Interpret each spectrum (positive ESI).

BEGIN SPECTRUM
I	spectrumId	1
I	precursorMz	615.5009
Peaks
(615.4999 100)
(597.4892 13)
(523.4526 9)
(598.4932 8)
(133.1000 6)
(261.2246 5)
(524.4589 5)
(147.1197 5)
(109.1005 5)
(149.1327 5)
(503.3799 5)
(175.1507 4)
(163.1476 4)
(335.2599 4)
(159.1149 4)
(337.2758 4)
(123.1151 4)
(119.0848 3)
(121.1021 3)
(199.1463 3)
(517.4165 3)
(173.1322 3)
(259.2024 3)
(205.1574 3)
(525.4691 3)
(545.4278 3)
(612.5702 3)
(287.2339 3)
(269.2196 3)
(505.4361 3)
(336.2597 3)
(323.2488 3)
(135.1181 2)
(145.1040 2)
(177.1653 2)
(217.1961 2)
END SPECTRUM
Tentative composition C39H67O5+. RT 548 s.

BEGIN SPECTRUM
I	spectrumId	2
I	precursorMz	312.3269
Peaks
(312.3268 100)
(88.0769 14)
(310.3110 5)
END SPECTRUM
Composition C20H42NO+; not identified further. A better scan would help confirm this. RT 567 s.

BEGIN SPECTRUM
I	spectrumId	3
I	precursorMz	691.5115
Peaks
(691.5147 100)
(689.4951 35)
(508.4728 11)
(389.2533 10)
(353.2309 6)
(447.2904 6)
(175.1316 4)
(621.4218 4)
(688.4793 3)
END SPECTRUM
Tentative composition C39H72NaO8+. A better scan would help confirm this. RT 576 s.

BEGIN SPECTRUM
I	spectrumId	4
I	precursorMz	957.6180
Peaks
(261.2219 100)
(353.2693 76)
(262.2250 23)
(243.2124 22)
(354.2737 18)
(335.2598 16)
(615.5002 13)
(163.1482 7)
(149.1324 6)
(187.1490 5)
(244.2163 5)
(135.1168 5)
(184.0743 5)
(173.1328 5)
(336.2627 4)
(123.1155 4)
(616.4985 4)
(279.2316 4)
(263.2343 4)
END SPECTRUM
Small ions: 163.1482 C12H19+, 149.1324 C11H17+, 135.1168 C10H15+. RT 577 s.

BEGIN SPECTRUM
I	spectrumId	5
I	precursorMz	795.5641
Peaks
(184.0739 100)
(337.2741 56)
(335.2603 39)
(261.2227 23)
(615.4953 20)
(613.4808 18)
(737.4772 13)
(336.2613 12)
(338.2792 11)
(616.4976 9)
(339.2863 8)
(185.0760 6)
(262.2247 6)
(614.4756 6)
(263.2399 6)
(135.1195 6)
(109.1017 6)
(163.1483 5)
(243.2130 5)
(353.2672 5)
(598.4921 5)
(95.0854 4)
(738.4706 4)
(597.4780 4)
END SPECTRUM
Small ions: 163.1483 C12H19+, 109.1017 C8H13+. RT 579 s.

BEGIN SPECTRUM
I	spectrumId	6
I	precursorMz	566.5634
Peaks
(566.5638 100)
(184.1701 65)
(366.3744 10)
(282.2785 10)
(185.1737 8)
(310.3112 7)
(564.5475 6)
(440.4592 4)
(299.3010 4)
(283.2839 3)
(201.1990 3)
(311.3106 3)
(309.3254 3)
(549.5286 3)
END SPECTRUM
C35H72N3O2+; most likely C35H71N3O2 as [M+H]+. No structure assigned. A better scan would help confirm this. Confidence 0.75. RT 582 s.
Peak assignments: 566.5638 = C35H72N3O2+ (precursor); 366.3744 = C24H48NO+; 310.3112 = C20H40NO+; 309.3254 = C20H41N2+; 282.2785 = C18H36NO+; 184.1701 = C11H22NO+
Ranked candidates for C35H71N3O2 [M+H]+: 10% CCCCCCCCCCCCCCCCCCCC(=O)NCCCCNCCCNC(=O)CCCCCCC (in silico); 90% not listed

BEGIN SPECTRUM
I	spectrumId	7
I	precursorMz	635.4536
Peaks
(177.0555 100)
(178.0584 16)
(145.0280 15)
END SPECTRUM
Tentatively COc1cc(C=CC(=O)OCCCCCCCCCCCCCCCCCCCCCCCC(=O)OCC(O)CO)ccc1O or a related isomer (C37H62O8, [M+H]+). Likely class: Cinnamic acids and derivatives. Confidence 0.52. RT 596 s.
Peak assignments: 177.0555 = C10H9O3+; 145.0280 = C9H5O2+
Ranked candidates for C37H62O8 [M+H]+: 24% COc1cc(C=CC(=O)OCCCCCCCCCCCCCCCCCCCCCCCC(=O)OCC(O)CO)ccc1O; 3% COc1cc(C=CC(=O)OCC(O)COC(=O)CCCCCCCCCCCCCCCCCCCCCCCO)ccc1O (in silico); 73% not listed

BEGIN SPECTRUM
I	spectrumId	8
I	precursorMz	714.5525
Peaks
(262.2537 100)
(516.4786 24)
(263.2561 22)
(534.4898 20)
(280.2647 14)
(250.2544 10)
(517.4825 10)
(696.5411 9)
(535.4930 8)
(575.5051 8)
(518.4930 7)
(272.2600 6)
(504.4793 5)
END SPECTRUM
Tentatively the lipid HexCer 34:2;O3 (C40H75NO9, [M+H]+). Confidence 0.53. RT 599 s.
Peak assignments: 696.5411 = C40H74NO8+; 575.5051 = C37H67O4+; 534.4898 = C34H64NO3+; 518.4930 = C34H64NO2+; 516.4786 = C34H62NO2+; 504.4793 = C33H62NO2+; 280.2647 = C18H34NO+; 272.2600 = C16H34NO2+; 262.2537 = C18H32N+; 250.2544 = C17H32N+

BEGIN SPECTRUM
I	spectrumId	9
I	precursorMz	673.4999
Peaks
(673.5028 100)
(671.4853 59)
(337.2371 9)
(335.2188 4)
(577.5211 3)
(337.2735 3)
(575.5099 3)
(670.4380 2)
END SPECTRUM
Tentative composition C39H70NaO7+. RT 606 s.

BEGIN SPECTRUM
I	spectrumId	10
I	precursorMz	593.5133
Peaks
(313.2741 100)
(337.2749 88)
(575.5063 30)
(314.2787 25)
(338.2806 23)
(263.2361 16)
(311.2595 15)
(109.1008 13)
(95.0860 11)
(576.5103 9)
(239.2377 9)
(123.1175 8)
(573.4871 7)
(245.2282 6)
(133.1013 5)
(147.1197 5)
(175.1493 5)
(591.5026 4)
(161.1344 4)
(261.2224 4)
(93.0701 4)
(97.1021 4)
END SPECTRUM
Tentative composition C37H69O5+. RT 612 s.
Peak assignments: 575.5063 = C37H67O4+; 337.2749 = C21H37O3+; 313.2741 = C19H37O3+; 311.2595 = C19H35O3+; 263.2361 = C18H31O+; 261.2224 = C18H29O+; 239.2377 = C16H31O+; 133.1013 = C10H13+; 123.1175 = C9H15+; 109.1008 = C8H13+; 97.1021 = C7H13+; 95.0860 = C7H11+; 93.0701 = C7H9+

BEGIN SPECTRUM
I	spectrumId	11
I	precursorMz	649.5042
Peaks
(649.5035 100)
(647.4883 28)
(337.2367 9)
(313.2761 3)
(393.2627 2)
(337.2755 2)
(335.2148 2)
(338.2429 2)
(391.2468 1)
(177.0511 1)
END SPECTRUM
Tentative composition C37H70NaO7+. RT 622 s.

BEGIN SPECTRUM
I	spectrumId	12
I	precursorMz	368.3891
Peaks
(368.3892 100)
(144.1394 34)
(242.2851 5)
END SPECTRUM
Composition C24H50NO+; not identified further. A better scan would help confirm this. RT 622 s.

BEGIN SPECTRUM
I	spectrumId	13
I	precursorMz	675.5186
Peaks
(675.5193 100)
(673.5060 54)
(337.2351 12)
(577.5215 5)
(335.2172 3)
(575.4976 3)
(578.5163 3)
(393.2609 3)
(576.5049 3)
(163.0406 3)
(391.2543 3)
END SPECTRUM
Tentative composition C39H72NaO7+. A better scan would help confirm this. RT 625 s.

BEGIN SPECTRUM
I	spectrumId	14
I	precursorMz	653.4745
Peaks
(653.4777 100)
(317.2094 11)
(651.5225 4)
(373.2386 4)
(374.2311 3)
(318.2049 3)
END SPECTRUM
Tentative composition C39H66NaO6+. RT 634 s.
Peak assignments: 653.4777 = C39H66NaO6+ (precursor); 373.2386 = C23H33O4+

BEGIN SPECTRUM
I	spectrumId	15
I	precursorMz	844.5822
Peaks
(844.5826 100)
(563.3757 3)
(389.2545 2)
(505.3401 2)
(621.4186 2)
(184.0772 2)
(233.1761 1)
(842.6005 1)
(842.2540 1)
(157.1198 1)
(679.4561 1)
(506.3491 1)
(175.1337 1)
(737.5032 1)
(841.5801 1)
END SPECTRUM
Tentative composition C47H84NNaO8P+. This ion alone may not settle the call. RT 635 s.

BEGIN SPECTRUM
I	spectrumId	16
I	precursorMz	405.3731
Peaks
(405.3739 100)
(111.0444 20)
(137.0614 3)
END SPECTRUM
Tentatively 5-henicosylbenzene-1,3-diol, CCCCCCCCCCCCCCCCCCCCCc1cc(O)cc(O)c1 or a related isomer (C27H48O2, [M+H]+). Likely class: Phenols. A better scan would help confirm this. Confidence 0.52. RT 637 s.
Peak assignments: 405.3739 = C27H49O2+ (precursor); 111.0444 = C6H7O2+
Ranked candidates for C27H48O2 [M+H]+: 52% 5-henicosylbenzene-1,3-diol, CCCCCCCCCCCCCCCCCCCCCc1cc(O)cc(O)c1; 11% 4-henicosylbenzene-1,3-diol, CCCCCCCCCCCCCCCCCCCCCc1ccc(O)cc1O; 37% not listed

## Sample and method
Source given for the study: food metagenome
Mass spectrometer: maXis
Study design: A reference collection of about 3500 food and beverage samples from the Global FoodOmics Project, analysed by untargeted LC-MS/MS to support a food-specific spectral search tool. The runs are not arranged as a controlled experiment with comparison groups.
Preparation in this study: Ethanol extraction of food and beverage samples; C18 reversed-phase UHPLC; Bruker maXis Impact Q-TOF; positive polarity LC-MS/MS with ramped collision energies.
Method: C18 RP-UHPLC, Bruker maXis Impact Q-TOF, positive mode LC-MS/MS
Material: food and beverage
Extract: ethanol
Project: Global Foodomics dataset 3500
